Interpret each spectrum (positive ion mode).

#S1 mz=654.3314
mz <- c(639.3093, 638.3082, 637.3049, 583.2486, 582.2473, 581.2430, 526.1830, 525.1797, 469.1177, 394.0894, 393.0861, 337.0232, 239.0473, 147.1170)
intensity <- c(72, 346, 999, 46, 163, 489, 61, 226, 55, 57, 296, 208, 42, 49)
ann <- c(NA, NA, "C33H51O8P2+ (loss of NH3)", NA, NA, "C29H43O8P2+ (loss of C4H11N)", NA, "C25H35O8P2+ (loss of C8H19N)", "C21H27O8P2+ (loss of C12H27N)", NA, "C15H23O8P2+", "C11H15O8P2+", NA, "C11H15+")
Interpretation: Tentative composition C33H54NO8P2+. This ion alone may not settle the call. (p = 0.53). Observed at 899 s.

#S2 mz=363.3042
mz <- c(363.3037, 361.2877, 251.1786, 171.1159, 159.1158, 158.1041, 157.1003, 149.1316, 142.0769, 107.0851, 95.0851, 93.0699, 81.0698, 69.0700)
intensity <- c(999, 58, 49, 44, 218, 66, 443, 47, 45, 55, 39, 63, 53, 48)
ann <- c("precursor", NA, "C19H23+ (loss of C8H16)", "C13H15+ (loss of C14H24)", "C12H15+", NA, "C12H13+", "C11H17+", "C11H10+•", "C8H11+", "C7H11+", "C7H9+", "C6H9+", "C5H9+")
Interpretation: Tentative composition C27H39+. (p = 0.83). Observed at 902 s.
Ranked candidates for C27H42O2 [M+H-2H2O]+: 0.18 CC(C)=CCCC(C)C1CCC2C3=CC=C4CC(O)CC(O)C4(C)C3CCC21C; 0.07 CC(C)=CCCC(C)C1CCC2C(C=CC3=C(C)C(O)CC(O)C3)=CCCC21C; 0.03 CC(C)CC=CC(C)C1CCC2C3=CC=C4C(O)C(O)CCC4(C)C3CCC21C (in silico); 0.72 other

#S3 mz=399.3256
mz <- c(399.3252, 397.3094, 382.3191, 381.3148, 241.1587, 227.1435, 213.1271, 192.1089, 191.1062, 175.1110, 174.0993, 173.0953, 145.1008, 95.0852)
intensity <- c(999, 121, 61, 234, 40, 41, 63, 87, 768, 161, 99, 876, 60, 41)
ann <- c("precursor", NA, NA, "C27H41O+ (loss of H2O)", "C17H21O+ (loss of C10H22O)", NA, "C15H17O+ (loss of C12H26O)", NA, "C12H15O2+", "C12H15O+", NA, "C12H13O+", "C11H13+", "C7H11+")
Interpretation: Ion C27H43O2+, likely [M+H]+ of C27H42O2; structure open. Class: Steroids and steroid derivatives. (p = 0.89). Observed at 904 s.
Ranked candidates for C27H42O2 [M+H]+: 0.44 CC(C)CCCC(C)C1CCC2C3=C(CCC21C)C1(C)CCC(O)CC1=CC3=O; 0.06 CC1=C(C=CC2=CCCC3(C)C2CCC3C(C)CCCC(C)C)CC(O)CC1=O; 0.50 other

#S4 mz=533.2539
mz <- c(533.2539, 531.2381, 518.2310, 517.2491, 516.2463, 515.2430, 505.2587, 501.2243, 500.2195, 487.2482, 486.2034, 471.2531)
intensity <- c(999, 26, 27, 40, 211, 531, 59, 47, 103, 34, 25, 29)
ann <- c("precursor", NA, NA, NA, NA, "C33H31N4O2+ (loss of H2O)", "C32H33N4O2+ (loss of CO)", NA, "C32H28N4O2+•", "C32H31N4O+ (loss of CH2O2)", NA, "C32H31N4+ (loss of CH2O3)")
Interpretation: Tentative composition C33H33N4O3+. (p = 0.60). Observed at 909 s.

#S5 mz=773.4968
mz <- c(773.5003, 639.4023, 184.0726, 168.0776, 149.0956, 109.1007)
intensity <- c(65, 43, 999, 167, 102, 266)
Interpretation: By mass alone: 149.0956 C10H13O+, 109.1007 C8H13+. Observed at 914 s.

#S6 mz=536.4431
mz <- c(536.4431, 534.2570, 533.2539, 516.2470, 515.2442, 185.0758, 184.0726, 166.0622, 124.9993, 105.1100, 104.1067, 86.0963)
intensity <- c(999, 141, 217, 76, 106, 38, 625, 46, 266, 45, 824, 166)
ann <- c("precursor", NA, NA, NA, NA, NA, NA, "C5H13NO3P+", "C2H6O4P+", NA, "C5H14NO+", "C5H12N+")
Interpretation: Ion C29H63NO5P+, likely [M+H]+ of C29H62NO5P; structure open. Class: Glycerophospholipids. (p = 0.79). Observed at 917 s.
Ranked candidates for C29H62NO5P [M+H]+: 0.06 CCCCCCCCCCCCCCCCCCCCCCC(O)COP(=O)([O-])OCC[N+](C)(C)C (in silico); 0.04 CCCCCCCCCCCCCCCCCCCCC(COP(=O)([O-])OCC[N+](C)(C)C)OCC (in silico); 0.03 CCCCCCCCCCCCCCCCCCCCCC(CO)COP(=O)([O-])OCC[N+](C)(C)C (in silico); 0.03 CCCCCCCCCCCCCCCCCCCCCC(COP(=O)([O-])OCC[N+](C)(C)C)OC (in silico); 0.84 other

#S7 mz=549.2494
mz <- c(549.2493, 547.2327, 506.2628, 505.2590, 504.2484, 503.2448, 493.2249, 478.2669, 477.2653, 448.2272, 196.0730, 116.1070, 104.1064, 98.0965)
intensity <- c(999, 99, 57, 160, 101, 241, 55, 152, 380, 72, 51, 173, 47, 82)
ann <- c("precursor", NA, NA, "C32H33N4O2+ (loss of CO2)", NA, "C32H31N4O2+ (loss of CH2O2)", "C32H31NO4+•", NA, "C31H33N4O+ (loss of C2O3)", "C31H30NO2+ (loss of C2H3N3O2)", NA, "C6H14NO+", "C5H14NO+", "C6H12N+")
Interpretation: Ion C33H33N4O4+, likely [M+H]+ of C33H32N4O4; structure open. Class: Tetrapyrroles and derivatives. (p = 0.85). Observed at 926 s.
Ranked candidates for C33H32N4O4 [M+H]+: 0.35 C=Cc1c(C)c2cc3nc4c5c6nc(cc7[nH]c(cc1[nH]2)c(C)c7CC)C(C)=C6C(=O)OC5(O)C(=O)CCC4C3C; 0.04 C=CC1=C(C)c2cc3[nH]c(c4c5[nH]c(cc6nc(cc1n2)C(C)=C6CC)c(C)c5C(=O)OC4=O)C(CCC=O)C3C (in silico); 0.61 other

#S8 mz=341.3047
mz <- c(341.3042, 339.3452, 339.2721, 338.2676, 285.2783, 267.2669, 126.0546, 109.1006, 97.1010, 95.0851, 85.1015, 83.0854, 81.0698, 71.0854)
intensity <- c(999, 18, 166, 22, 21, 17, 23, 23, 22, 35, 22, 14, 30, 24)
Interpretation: Tentative composition C21H41O3+. Observed at 934 s.

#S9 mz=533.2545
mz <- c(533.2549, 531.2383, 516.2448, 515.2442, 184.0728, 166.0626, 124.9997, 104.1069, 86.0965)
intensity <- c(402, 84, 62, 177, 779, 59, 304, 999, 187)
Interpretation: Precursor loses H2O to 515.2442. By mass alone: 104.1069 C5H14NO+, 86.0965 C5H12N+. Observed at 942 s.

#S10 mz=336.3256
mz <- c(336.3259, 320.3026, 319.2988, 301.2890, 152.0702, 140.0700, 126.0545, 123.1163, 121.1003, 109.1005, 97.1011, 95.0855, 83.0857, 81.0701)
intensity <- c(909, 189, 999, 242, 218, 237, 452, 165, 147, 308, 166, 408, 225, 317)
ann <- c("precursor", NA, "C22H39O+ (loss of NH3)", "C22H37+ (loss of H2O + NH3)", NA, NA, NA, "C9H15+", "C9H13+", "C8H13+", "C7H13+", "C7H11+", "C6H11+", "C6H9+")
Interpretation: Tentatively the lipid FA 22:2 amide (C22H41NO, [M+H]+). A better scan would help confirm this. (p = 0.61). Observed at 951 s.

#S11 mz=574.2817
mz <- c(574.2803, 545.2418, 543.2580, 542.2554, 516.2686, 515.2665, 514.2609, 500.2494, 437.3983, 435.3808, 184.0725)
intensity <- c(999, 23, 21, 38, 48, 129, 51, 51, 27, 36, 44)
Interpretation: Precursor loses CH4O to 542.2554, C2H4O2 to 514.2609. Observed at 957 s.

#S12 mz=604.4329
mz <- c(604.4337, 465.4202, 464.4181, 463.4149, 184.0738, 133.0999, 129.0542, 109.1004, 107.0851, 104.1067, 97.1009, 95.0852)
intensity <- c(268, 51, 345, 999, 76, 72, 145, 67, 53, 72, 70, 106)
ann <- c("precursor", NA, NA, "C30H55O3+ (loss of C2H8NO4P)", NA, "C10H13+", "C6H9O3+", "C8H13+", "C8H11+", "C5H14NO+", "C7H13+", "C7H11+")
Interpretation: Tentative composition C32H63NO7P+. Class: Glycerophospholipids. (p = 0.86). Observed at 983 s.

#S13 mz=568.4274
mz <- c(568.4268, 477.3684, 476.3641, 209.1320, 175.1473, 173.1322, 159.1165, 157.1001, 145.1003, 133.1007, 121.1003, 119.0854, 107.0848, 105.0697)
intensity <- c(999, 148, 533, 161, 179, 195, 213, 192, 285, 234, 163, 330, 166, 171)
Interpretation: By mass alone: 173.1322 C13H17+, 159.1165 C12H15+, 145.1003 C11H13+, 133.1007 C10H13+, 121.1003 C9H13+, 119.0854 C9H11+, 107.0848 C8H11+, 105.0697 C8H9+. Observed at 1003 s.

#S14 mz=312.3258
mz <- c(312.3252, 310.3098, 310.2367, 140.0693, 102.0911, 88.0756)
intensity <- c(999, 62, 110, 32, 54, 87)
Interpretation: Tentative composition C20H42NO+. Observed at 1008 s.

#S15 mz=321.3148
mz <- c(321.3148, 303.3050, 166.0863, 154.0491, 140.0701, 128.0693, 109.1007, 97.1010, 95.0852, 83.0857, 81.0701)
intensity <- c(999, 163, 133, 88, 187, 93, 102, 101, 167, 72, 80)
ann <- c("precursor", "C22H39+ (loss of H2O)", NA, NA, NA, NA, "C8H13+", "C7H13+", "C7H11+", "C6H11+", "C6H9+")
Interpretation: Tentative composition C22H41O+. (p = 0.75). Observed at 1013 s.

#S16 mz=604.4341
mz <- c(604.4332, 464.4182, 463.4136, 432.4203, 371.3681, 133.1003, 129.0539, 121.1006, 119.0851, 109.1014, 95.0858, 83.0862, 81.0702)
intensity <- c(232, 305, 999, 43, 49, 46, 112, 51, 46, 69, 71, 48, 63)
ann <- c("precursor", NA, "C30H55O3+ (loss of C2H8NO4P)", "C29H54NO+ (loss of C3H9O6P)", NA, "C10H13+", "C6H9O3+", "C9H13+", "C9H11+", "C8H13+", "C7H11+", "C6H11+", "C6H9+")
Interpretation: Tentative composition C32H63NO7P+. Class: Glycerophospholipids. (p = 0.86). Observed at 1017 s.

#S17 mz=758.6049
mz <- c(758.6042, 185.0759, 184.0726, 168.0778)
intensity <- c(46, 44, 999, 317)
ann <- c("precursor", NA, NA, "C5H15NO3P+")
Interpretation: Tentative composition C43H85NO7P+. Class: Glycerophospholipids. (p = 0.87). Observed at 1031 s.

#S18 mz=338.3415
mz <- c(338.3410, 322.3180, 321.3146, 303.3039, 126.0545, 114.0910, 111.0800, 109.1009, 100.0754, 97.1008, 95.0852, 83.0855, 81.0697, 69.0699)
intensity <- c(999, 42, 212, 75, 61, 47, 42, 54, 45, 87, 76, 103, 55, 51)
ann <- c("precursor", NA, "C22H41O+ (loss of NH3)", "C22H39+ (loss of H2O + NH3)", NA, "C6H12NO+", "C7H11O+", "C8H13+", "C5H10NO+", "C7H13+", "C7H11+", "C6H11+", "C6H9+", "C5H9+")
Interpretation: Ion C22H44NO+, likely [M+H]+ of C22H43NO; structure open. (p = 0.94). Observed at 1045 s.

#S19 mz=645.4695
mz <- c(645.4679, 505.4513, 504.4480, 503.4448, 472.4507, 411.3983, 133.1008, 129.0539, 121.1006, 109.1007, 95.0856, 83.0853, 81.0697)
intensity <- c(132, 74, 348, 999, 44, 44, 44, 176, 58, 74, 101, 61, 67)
ann <- c("precursor", NA, NA, "C33H59O3+ (loss of C4H7NaO4)", NA, "C30H51+", "C10H13+", "C6H9O3+", "C9H13+", "C8H13+", "C7H11+", "C6H11+", "C6H9+")
Interpretation: Tentative composition C37H66NaO7+. (p = 0.52). Observed at 1055 s.

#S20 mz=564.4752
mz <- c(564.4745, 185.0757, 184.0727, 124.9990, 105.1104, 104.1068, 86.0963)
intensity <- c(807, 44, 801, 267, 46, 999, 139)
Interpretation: By mass alone: 104.1068 C5H14NO+, 86.0963 C5H12N+. Formula candidates: C31H67NO5P+, score 0.16. Observed at 1071 s.

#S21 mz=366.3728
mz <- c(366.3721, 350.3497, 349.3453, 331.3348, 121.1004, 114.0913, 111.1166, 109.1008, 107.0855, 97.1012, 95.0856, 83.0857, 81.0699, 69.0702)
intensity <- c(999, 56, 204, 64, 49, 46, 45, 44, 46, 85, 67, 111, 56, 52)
ann <- c("precursor", NA, "C24H45O+ (loss of NH3)", "C24H43+ (loss of H2O + NH3)", "C9H13+", "C6H12NO+", "C8H15+", "C8H13+", "C8H11+", "C7H13+", "C7H11+", "C6H11+", "C6H9+", "C5H9+")
Interpretation: Ion C24H48NO+, likely [M+H]+ of C24H47NO; structure open. Class: Fatty Acyls. (p = 0.93). Observed at 1077 s.

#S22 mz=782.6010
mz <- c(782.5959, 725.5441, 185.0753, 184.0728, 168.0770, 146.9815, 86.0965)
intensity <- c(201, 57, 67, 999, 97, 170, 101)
ann <- c("precursor", "C42H78O7P+ (loss of C3H7N)", NA, NA, NA, NA, "C5H12N+")
Interpretation: Tentative composition C45H85NO7P+. (p = 0.85). Observed at 1301 s.

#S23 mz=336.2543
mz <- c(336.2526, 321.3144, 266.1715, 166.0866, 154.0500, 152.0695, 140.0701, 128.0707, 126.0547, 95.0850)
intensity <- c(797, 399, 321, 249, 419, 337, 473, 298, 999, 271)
ann <- c("precursor", NA, NA, "C9H12NO2+ (loss of C11H22O)", "C7H8NO3+ (loss of C13H26)", "C8H10NO2+ (loss of C12H24O)", "C7H10NO2+ (loss of C13H24O)", "C6H10NO2+", "C6H8NO2+", "C7H11+")
Interpretation: Tentative composition C20H34NO3+. (p = 0.67). Observed at 1314 s.
Ranked candidates for C20H33NO3 [M+H]+: 0.30 CN1CC(=O)C(=C(O)CCC2CCCCCCCCCCC2)C1=O; 0.70 other

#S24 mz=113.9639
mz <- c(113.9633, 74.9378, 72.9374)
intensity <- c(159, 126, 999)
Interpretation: Reads as inorganic or metal-containing ion. (p = 0.80). Observed at 1330 s.

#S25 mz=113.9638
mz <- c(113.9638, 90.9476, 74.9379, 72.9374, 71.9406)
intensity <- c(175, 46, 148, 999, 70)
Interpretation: Reads as inorganic or metal-containing ion. (p = 0.80). Observed at 1332 s.

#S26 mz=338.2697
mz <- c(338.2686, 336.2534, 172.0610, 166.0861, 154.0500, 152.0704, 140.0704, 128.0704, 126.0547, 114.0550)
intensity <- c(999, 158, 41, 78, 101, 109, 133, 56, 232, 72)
ann <- c("precursor", NA, NA, "C9H12NO2+ (loss of C11H24O)", "C7H8NO3+ (loss of C13H28)", "C8H10NO2+ (loss of C12H26O)", "C7H10NO2+ (loss of C13H26O)", "C6H10NO2+", "C6H8NO2+", "C5H8NO2+")
Interpretation: Likely CCCCCCCCCCCCCC(=O)c1c(O)c(C)n(C)c1O or a close isomer (C20H35NO3, [M+H]+). (p = 0.75). Observed at 1375 s.
Ranked candidates for C20H35NO3 [M+H]+: 0.19 CCCCCCCCCCCCCC(=O)c1c(O)c(C)n(C)c1O; 0.07 CC(C)CCCCCCCCCCC(O)=C1C(=O)C(C)N(C)C1=O (in silico); 0.05 3-(1-hydroxypentadecylidene)-1-methylpyrrolidine-2,4-dione, CCCCCCCCCCCCCCC(O)=C1C(=O)CN(C)C1=O; 0.04 CCC(C)CCCCCCCCCCC(O)=C1C(=O)CN(C)C1=O; 0.65 other

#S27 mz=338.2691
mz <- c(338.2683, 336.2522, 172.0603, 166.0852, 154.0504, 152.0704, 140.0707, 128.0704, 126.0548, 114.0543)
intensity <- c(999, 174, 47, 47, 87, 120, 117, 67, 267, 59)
ann <- c("precursor", NA, NA, "C9H12NO2+ (loss of C11H24O)", "C7H8NO3+ (loss of C13H28)", "C8H10NO2+ (loss of C12H26O)", "C7H10NO2+ (loss of C13H26O)", "C6H10NO2+", "C6H8NO2+", "C5H8NO2+")
Interpretation: Likely CCCCCCCCCCCCCC(=O)c1c(O)c(C)n(C)c1O or a close isomer (C20H35NO3, [M+H]+). (p = 0.75). Observed at 1406 s.
Ranked candidates for C20H35NO3 [M+H]+: 0.19 CCCCCCCCCCCCCC(=O)c1c(O)c(C)n(C)c1O; 0.07 CC(C)CCCCCCCCCCC(O)=C1C(=O)C(C)N(C)C1=O (in silico); 0.05 3-(1-hydroxypentadecylidene)-1-methylpyrrolidine-2,4-dione, CCCCCCCCCCCCCCC(O)=C1C(=O)CN(C)C1=O; 0.04 CCC(C)CCCCCCCCCCC(O)=C1C(=O)CN(C)C1=O; 0.65 other

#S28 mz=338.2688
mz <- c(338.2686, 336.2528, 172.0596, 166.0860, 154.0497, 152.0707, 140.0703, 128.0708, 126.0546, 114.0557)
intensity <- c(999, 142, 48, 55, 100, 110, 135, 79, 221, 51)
ann <- c("precursor", NA, NA, "C9H12NO2+ (loss of C11H24O)", "C7H8NO3+ (loss of C13H28)", "C8H10NO2+ (loss of C12H26O)", "C7H10NO2+ (loss of C13H26O)", "C6H10NO2+", "C6H8NO2+", NA)
Interpretation: Likely CCCCCCCCCCCCCC(=O)c1c(O)c(C)n(C)c1O or a close isomer (C20H35NO3, [M+H]+). (p = 0.75). Observed at 1436 s.
Ranked candidates for C20H35NO3 [M+H]+: 0.19 CCCCCCCCCCCCCC(=O)c1c(O)c(C)n(C)c1O; 0.07 CC(C)CCCCCCCCCCC(O)=C1C(=O)C(C)N(C)C1=O (in silico); 0.05 3-(1-hydroxypentadecylidene)-1-methylpyrrolidine-2,4-dione, CCCCCCCCCCCCCCC(O)=C1C(=O)CN(C)C1=O; 0.04 CCC(C)CCCCCCCCCCC(O)=C1C(=O)CN(C)C1=O; 0.65 other

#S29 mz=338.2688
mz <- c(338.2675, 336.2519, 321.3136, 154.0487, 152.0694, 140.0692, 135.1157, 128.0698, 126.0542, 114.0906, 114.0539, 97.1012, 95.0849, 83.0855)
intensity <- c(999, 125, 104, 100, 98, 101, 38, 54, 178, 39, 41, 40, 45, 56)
ann <- c("precursor", NA, NA, "C7H8NO3+ (loss of C13H28)", "C8H10NO2+ (loss of C12H26O)", NA, "C10H15+", "C6H10NO2+", "C6H8NO2+", "C6H12NO+", "C5H8NO2+", "C7H13+", "C7H11+", "C6H11+")
Interpretation: Likely CCCCCCCCCCCCCC(=O)c1c(O)c(C)n(C)c1O or a close isomer (C20H35NO3, [M+H]+). (p = 0.72). Observed at 1473 s.
Ranked candidates for C20H35NO3 [M+H]+: 0.18 CCCCCCCCCCCCCC(=O)c1c(O)c(C)n(C)c1O; 0.07 CC(C)CCCCCCCCCCC(O)=C1C(=O)C(C)N(C)C1=O (in silico); 0.05 3-(1-hydroxypentadecylidene)-1-methylpyrrolidine-2,4-dione, CCCCCCCCCCCCCCC(O)=C1C(=O)CN(C)C1=O; 0.04 CCC(C)CCCCCCCCCCC(O)=C1C(=O)CN(C)C1=O; 0.66 other

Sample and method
Organism: Dictyonella (sponge)
This injection: extract: dichloromethane-methanol (1:1); method: C18 reversed phase, positive ESI, Bruker ImpactII Qq-TOF; setting: Solomon Islands; material: frozen sponge tissue
Title: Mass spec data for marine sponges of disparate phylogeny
